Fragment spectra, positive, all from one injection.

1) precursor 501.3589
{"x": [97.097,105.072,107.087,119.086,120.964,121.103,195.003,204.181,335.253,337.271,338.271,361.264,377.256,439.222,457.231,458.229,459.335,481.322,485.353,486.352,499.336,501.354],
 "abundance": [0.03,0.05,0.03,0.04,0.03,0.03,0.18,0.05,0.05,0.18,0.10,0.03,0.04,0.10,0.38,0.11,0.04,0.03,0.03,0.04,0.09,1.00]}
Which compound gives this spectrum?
Ion formula probably C29H50NaO5+. This ion alone may not settle the call. RT 6.6 min.

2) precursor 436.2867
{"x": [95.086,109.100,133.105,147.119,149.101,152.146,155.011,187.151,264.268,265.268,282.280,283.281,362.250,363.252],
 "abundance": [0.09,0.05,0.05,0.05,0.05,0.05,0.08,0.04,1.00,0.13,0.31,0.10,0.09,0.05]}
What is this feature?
Ion formula C21H43NO6P+; adduct and structure open. A better scan would help confirm this. RT 6.5 min.

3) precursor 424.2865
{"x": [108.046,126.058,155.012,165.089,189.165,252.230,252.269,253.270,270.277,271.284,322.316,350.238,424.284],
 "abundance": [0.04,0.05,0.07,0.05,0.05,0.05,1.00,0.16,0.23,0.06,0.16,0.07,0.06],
 "ann": ["","","C3H8O5P+","","C14H21+","","C17H34N+","","","","","","C20H43NO6P+ precursor"]}
Best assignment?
Ion formula probably C20H43NO6P+. A better scan would help confirm this. RT 6.5 min.

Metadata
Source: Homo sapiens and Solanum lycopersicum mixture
Acquired on: maXis
Sample metadata: material: mixture of human serum (NIST SRM 1950), human fecal extracts and tomato seedling extract; serum percent: 25; extract: 70/30 methanol/water, SPE Oasis HLB
Project: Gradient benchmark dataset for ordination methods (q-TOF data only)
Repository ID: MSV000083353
